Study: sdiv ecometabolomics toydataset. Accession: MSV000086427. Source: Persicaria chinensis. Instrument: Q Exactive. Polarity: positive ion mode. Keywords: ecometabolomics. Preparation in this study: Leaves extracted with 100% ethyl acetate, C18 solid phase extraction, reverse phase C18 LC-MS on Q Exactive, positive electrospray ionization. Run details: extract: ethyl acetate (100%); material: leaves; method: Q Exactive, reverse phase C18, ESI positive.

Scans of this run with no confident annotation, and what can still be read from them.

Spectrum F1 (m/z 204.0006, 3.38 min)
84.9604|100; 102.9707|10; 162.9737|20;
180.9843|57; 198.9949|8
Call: Likely inorganic or metal-containing ion.

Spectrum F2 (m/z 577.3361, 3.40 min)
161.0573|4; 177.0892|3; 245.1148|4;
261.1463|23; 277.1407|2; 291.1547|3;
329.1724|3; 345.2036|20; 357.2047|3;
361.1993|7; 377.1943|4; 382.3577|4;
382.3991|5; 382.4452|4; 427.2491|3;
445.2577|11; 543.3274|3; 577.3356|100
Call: Best ion formula, uncertain: C30H50NaO9+.
Fragment ions: 161.0573 C8H10NaO2+; 177.0892 C9H14NaO2+; 245.1148 C13H18NaO3+; 261.1463 C14H22NaO3+; 277.1407 C14H22NaO4+; 329.1724 C18H26NaO4+; 345.2036 C19H30NaO4+; 357.2047 C20H30NaO4+; 427.2491 C24H36NaO5+; 445.2577 C24H38NaO6+; 577.3356 C30H50NaO9+ precursor

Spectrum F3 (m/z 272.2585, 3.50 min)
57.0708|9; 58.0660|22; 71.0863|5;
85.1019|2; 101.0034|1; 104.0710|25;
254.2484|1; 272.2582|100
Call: [M+H]+ of C16H33NO2; probably 2-(Dodecyldimethylammonio)acetate, CCCCCCCCCCCC[N+](C)(C)CC(=O)[O-] or a near isomer. Class: Carboxylic acids and derivatives.
Fragment ions: 57.0708 C4H9+; 58.0660 C3H8N+; 71.0863 C5H11+; 85.1019 C6H13+; 104.0710 C4H10NO2+; 254.2484 C16H32NO+ loss of H2O; 272.2582 C16H34NO2+ precursor
Possible structures for C16H33NO2 [M+H]+ (probability): 2-(Dodecyldimethylammonio)acetate, CCCCCCCCCCCC[N+](C)(C)CC(=O)[O-] 0.82; not listed 0.18

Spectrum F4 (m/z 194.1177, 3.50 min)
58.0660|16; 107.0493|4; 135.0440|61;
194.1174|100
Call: Likely formula C11H16NO2 ([M]+, ion C11H16NO2+).
Fragment ions: 58.0660 C3H8N+; 107.0493 C7H7O+ loss of C4H9NO; 135.0440 C8H7O2+ loss of C3H9N; 194.1174 C11H16NO2+ precursor
Possible structures for C11H16NO2 [M]+ (probability): (4-carboxyphenyl)methyl-trimethylazanium, C[N+](C)(C)Cc1ccc(C(=O)O)cc1 0.57; (3-carboxyphenyl)methyl-trimethylazanium, C[N+](C)(C)Cc1cccc(C(=O)O)c1 0.06; not listed 0.37

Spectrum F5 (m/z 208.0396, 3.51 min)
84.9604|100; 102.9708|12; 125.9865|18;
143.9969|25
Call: Probably not a sample metabolite as such: calcium adduct ion, CaC7H10N3O2+.

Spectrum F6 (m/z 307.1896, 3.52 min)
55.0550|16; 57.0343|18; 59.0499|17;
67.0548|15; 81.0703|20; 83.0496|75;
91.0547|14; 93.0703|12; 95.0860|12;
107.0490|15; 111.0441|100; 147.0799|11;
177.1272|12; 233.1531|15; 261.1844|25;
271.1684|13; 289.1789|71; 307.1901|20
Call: A weak lead: FA 18:5;O2, C18H26O4, [M+H]+.
Fragment ions: 55.0550 C4H7+; 57.0343 C3H5O+; 59.0499 C3H7O+; 67.0548 C5H7+; 81.0703 C6H9+; 83.0496 C5H7O+; 91.0547 C7H7+; 93.0703 C7H9+; 95.0860 C7H11+; 107.0490 C7H7O+; 111.0441 C6H7O2+; 147.0799 C10H11O+; 177.1272 C12H17O+; 233.1531 C15H21O2+ loss of C3H6O2; 261.1844 C17H25O2+ loss of CH2O2; 271.1684 C18H23O2+ loss of 2 H2O; 289.1789 C18H25O3+ loss of H2O; 307.1901 C18H27O4+ precursor

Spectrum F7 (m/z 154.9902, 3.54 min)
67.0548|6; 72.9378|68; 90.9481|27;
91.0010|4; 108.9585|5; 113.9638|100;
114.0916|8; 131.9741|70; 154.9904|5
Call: Likely inorganic or metal-containing ion.

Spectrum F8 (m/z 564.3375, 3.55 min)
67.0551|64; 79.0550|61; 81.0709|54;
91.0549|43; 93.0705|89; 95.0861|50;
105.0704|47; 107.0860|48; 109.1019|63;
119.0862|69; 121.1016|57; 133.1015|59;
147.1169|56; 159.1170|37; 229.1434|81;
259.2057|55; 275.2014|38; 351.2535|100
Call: Likely formula C27H46O11 ([M+NH4]+, ion C27H50NO11+).
Fragment ions: 67.0551 C5H7+; 79.0550 C6H7+; 81.0709 C6H9+; 91.0549 C7H7+; 93.0705 C7H9+; 95.0861 C7H11+; 105.0704 C8H9+; 107.0860 C8H11+; 109.1019 C8H13+; 119.0862 C9H11+; 121.1016 C9H13+; 133.1015 C10H13+; 147.1169 C11H15+; 159.1170 C12H15+; 229.1434 C12H21O4+; 259.2057 C18H27O+; 275.2014 C18H27O2+; 351.2535 C21H35O4+

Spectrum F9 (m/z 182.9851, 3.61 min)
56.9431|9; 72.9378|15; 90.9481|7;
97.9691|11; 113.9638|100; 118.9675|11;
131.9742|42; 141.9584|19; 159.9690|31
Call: Likely inorganic or metal-containing ion.

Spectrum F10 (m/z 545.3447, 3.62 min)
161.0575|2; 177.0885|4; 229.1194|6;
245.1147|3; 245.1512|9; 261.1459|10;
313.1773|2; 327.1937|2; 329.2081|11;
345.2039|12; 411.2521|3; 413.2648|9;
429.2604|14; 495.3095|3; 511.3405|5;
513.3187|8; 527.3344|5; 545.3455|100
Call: Likely formula C30H50O7 ([M+Na]+, ion C30H50NaO7+).
Fragment ions: 161.0575 C8H10NaO2+; 177.0885 C9H14NaO2+; 229.1194 C13H18NaO2+; 245.1147 C13H18NaO3+; 245.1512 C14H22NaO2+; 261.1459 C14H22NaO3+; 313.1773 C18H26NaO3+; 327.1937 C19H28NaO3+; 329.2081 C19H30NaO3+; 345.2039 C19H30NaO4+; 411.2521 C24H36NaO4+; 413.2648 C24H38NaO4+; 429.2604 C24H38NaO5+; 513.3187 C29H46NaO6+ loss of CH4O; 527.3344 C30H48NaO6+ loss of H2O; 545.3455 C30H50NaO7+ precursor

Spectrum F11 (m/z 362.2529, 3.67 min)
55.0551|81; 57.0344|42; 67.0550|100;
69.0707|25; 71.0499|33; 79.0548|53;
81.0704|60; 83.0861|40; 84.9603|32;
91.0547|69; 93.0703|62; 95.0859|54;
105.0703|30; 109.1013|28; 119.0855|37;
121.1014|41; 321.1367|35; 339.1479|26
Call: Likely formula C18H32O6 ([M+NH4]+, ion C18H36NO6+).
Fragment ions: 55.0551 C4H7+; 57.0344 C3H5O+; 67.0550 C5H7+; 69.0707 C5H9+; 71.0499 C4H7O+; 79.0548 C6H7+; 81.0704 C6H9+; 83.0861 C6H11+; 91.0547 C7H7+; 93.0703 C7H9+; 95.0859 C7H11+; 105.0703 C8H9+; 109.1013 C8H13+; 119.0855 C9H11+; 121.1014 C9H13+

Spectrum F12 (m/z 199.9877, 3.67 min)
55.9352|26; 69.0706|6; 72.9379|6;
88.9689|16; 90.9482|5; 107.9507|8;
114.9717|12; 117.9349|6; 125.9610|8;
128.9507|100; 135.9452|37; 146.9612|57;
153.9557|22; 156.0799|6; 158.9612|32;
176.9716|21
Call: Likely inorganic or metal-containing ion.

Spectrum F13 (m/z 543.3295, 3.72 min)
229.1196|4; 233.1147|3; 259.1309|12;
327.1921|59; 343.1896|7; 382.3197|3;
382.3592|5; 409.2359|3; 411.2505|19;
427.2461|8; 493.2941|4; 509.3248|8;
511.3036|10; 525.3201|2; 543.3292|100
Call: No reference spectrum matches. Ranked ion formulas (unconfirmed): C30H48NaO7+, score 0.55. The first would be C30H48O7 as [M+Na]+. Assuming C30H48NaO7+: main product ions: 525.3201 C30H46NaO6+, 511.3036 C29H44NaO6+, 427.2461 C24H36NaO5+, 411.2505 C24H36NaO4+, 409.2359 C24H34NaO4+, 327.1921 C19H28NaO3+, 259.1309 C14H20NaO3+, 233.1147 C12H18NaO3+, 229.1196 C13H18NaO2+. Precursor loses CH4O to 511.3036.

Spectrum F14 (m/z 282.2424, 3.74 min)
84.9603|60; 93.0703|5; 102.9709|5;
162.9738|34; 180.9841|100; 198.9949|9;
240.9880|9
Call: Best ion formula, uncertain: C17H32NO2+. Much of the strong signal is not assigned to this ion.

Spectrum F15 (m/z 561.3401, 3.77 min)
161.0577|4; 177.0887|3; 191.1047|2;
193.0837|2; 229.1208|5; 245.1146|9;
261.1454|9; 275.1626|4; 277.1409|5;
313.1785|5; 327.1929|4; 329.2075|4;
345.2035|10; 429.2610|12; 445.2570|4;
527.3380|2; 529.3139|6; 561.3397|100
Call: Best ion formula, uncertain: C30H50NaO8+. A better scan would help confirm this.
Fragment ions: 161.0577 C8H10NaO2+; 177.0887 C9H14NaO2+; 191.1047 C10H16NaO2+; 193.0837 C9H14NaO3+; 229.1208 C13H18NaO2+; 245.1146 C13H18NaO3+; 261.1454 C14H22NaO3+; 275.1626 C15H24NaO3+; 277.1409 C14H22NaO4+; 313.1785 C18H26NaO3+; 327.1929 C19H28NaO3+; 329.2075 C19H30NaO3+; 345.2035 C19H30NaO4+; 429.2610 C24H38NaO5+; 445.2570 C24H38NaO6+; 529.3139 C29H46NaO7+ loss of CH4O; 561.3397 C30H50NaO8+ precursor

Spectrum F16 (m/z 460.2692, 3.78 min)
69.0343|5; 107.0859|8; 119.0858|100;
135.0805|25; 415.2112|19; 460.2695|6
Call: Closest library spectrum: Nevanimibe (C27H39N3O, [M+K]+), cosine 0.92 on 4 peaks; too weak to name it. Ranked ion formulas (unconfirmed): C26H38NO6+, score 0.60. Assuming C26H38NO6+: assigned ions: 415.2112 C24H31O6+, 135.0805 C9H11O+, 119.0858 C9H11+, 107.0859 C8H11+, 69.0343 C4H5O+. Precursor loses C2H7N to 415.2112.

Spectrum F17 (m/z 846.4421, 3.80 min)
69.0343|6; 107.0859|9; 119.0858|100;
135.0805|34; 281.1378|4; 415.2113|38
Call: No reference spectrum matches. No confident formula. Small ions: 119.0858 C9H11+, 107.0859 C8H11+, 69.0343 C4H5O+.

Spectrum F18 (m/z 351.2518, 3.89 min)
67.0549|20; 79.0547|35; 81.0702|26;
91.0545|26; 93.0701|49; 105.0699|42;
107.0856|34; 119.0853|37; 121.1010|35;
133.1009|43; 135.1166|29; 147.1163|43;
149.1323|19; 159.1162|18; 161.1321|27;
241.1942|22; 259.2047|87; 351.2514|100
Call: Likely formula C21H34O4 ([M+H]+, ion C21H35O4+).
Fragment ions: 67.0549 C5H7+; 79.0547 C6H7+; 81.0702 C6H9+; 91.0545 C7H7+; 93.0701 C7H9+; 105.0699 C8H9+; 107.0856 C8H11+; 119.0853 C9H11+; 121.1010 C9H13+; 133.1009 C10H13+; 135.1166 C10H15+; 147.1163 C11H15+; 149.1323 C11H17+; 159.1162 C12H15+; 161.1321 C12H17+; 241.1942 C18H25+; 259.2047 C18H27O+ loss of C3H8O3; 351.2514 C21H35O4+ precursor

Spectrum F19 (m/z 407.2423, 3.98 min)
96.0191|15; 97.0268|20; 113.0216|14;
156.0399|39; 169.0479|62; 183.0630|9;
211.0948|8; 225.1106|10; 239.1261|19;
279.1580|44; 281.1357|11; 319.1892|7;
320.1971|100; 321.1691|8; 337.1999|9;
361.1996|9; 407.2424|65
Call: Likely formula C21H36O6 ([M+Na]+, ion C21H36NaO6+). This ion alone may not settle the call.
Fragment ions: 97.0268 C3H6NaO2+; 113.0216 C3H6NaO3+; 169.0479 C6H10NaO4+; 183.0630 C7H12NaO4+; 211.0948 C9H16NaO4+; 225.1106 C10H18NaO4+; 239.1261 C11H20NaO4+; 281.1357 C13H22NaO5+; 361.1996 C19H30NaO5+ loss of C2H6O; 407.2424 C21H36NaO6+ precursor

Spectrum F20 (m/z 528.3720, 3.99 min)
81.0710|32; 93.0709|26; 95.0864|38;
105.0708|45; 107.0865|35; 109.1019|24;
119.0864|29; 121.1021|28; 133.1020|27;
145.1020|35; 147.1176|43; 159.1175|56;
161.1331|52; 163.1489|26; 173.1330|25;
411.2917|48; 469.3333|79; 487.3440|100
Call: Best ion formula, uncertain: C29H54NO5S+.
Fragment ions: 81.0710 C6H9+; 93.0709 C7H9+; 95.0864 C7H11+; 105.0708 C8H9+; 107.0865 C8H11+; 109.1019 C8H13+; 119.0864 C9H11+; 121.1021 C9H13+; 133.1020 C10H13+; 145.1020 C11H13+; 147.1176 C11H15+; 159.1175 C12H15+; 161.1331 C12H17+; 163.1489 C12H19+; 173.1330 C13H17+; 411.2917 C24H43O3S+; 469.3333 C27H49O4S+ loss of C2H5NO; 487.3440 C27H51O5S+ loss of C2H3N

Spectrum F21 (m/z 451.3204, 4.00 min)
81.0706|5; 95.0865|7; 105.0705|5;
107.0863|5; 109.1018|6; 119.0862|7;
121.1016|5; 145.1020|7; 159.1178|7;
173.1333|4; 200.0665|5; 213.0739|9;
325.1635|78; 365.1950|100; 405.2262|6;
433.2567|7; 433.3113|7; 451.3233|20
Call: The ion is C30H43O3+. A better scan would help confirm this. Much of the strong signal is not assigned to this ion.

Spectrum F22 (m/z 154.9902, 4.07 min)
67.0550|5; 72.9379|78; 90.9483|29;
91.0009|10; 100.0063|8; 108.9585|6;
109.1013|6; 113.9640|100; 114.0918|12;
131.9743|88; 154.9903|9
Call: Likely inorganic or metal-containing ion.

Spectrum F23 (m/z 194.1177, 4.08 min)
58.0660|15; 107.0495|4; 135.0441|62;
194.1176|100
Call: Likely formula C11H16NO2 ([M]+, ion C11H16NO2+).
Fragment ions: 58.0660 C3H8N+; 107.0495 C7H7O+ loss of C4H9NO; 135.0441 C8H7O2+ loss of C3H9N; 194.1176 C11H16NO2+ precursor
Possible structures for C11H16NO2 [M]+ (probability): (4-carboxyphenyl)methyl-trimethylazanium, C[N+](C)(C)Cc1ccc(C(=O)O)cc1 0.57; (3-carboxyphenyl)methyl-trimethylazanium, C[N+](C)(C)Cc1cccc(C(=O)O)c1 0.06; not listed 0.37

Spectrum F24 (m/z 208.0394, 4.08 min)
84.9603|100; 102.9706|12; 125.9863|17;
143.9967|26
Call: Probably not a sample metabolite as such: calcium adduct ion, CaC7H10N3O2+.

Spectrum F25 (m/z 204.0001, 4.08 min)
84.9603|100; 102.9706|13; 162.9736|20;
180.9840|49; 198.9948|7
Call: Likely inorganic or metal-containing ion.
